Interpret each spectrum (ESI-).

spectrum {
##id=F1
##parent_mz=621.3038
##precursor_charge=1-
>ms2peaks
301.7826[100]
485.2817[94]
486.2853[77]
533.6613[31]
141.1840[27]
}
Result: Ion formula C29H50O12P-; adduct and structure open. A better scan would help confirm this. Much of the strong signal is not assigned to this ion. RT 67 s. Collision energy 40.

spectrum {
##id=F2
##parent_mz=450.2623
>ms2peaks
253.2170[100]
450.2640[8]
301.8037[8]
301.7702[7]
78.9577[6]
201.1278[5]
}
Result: C21H41NO7P-; most likely C21H42NO7P as [M-H]-. No structure assigned. A better scan would help confirm this. RT 69 s. Collision energy 40.
Peaks: 201.1278 C14H17O-; 253.2170 C16H29O2-; 450.2640 precursor

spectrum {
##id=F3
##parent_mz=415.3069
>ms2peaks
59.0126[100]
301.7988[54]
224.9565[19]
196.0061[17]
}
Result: Ion formula probably C23H43O6-. A better scan would help confirm this. RT 70 s. Collision energy 40.

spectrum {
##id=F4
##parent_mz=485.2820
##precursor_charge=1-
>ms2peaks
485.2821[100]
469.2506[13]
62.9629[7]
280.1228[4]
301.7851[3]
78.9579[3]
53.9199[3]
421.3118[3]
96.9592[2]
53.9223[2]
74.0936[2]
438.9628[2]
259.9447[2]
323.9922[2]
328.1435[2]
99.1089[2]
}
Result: Ion formula probably C29H42O4P-. A better scan would help confirm this. RT 66 s. Collision energy 40.

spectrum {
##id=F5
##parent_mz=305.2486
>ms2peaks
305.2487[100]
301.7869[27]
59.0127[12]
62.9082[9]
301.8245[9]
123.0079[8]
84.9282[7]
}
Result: Ion formula probably C20H33O2-. A better scan would help confirm this. RT 71 s. Collision energy 40.

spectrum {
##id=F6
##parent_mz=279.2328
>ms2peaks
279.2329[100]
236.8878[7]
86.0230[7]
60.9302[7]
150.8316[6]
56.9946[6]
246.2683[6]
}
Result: Ion formula probably C18H31O2-. A better scan would help confirm this. RT 67 s. Collision energy 40.

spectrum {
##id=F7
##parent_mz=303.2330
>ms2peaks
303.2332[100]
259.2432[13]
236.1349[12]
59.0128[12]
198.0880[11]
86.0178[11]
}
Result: Ion formula C20H31O2-; adduct and structure open. A better scan would help confirm this. RT 71 s. Collision energy 40.

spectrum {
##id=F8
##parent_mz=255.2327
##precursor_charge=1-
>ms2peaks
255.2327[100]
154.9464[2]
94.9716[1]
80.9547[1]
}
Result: Ion formula probably C16H31O2-. A better scan would help confirm this. RT 68 s. Collision energy 40.

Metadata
Sample origin: Homo sapiens
Mass spectrometer: Thermo Q Exactive HF hybrid Orbitrap
Study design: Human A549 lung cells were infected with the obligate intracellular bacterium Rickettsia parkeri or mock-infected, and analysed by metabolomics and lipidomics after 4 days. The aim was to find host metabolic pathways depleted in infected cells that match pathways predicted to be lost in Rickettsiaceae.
Material: A549 cells
Strain: A549
Time: 4 days
Treatment: mock infection (DMEM only)
Project: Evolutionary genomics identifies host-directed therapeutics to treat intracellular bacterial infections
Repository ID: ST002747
